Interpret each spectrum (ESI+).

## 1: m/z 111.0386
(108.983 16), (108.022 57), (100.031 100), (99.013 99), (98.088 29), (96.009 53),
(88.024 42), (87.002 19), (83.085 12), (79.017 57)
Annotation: Unassigned. Elutes at 0.9 min.

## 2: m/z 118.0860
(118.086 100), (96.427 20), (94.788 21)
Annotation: The ion is C5H12NO2+. This scan alone may not settle the call. Elutes at 0.9 min.

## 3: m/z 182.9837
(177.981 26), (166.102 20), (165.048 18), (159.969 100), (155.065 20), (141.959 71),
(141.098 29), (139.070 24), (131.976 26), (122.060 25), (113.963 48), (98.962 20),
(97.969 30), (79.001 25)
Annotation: Likely inorganic or metal-containing ion. This scan alone may not settle the call. Elutes at 0.9 min.

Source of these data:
Organism or sample type: Homo sapiens
Acquired on: maXis
Method: C18 positive ESI, maXis Q-TOF
Clinical group: healthy
Material: skin swab, Foot
Time: week 8.5
Treatment: personal products resumed
Project: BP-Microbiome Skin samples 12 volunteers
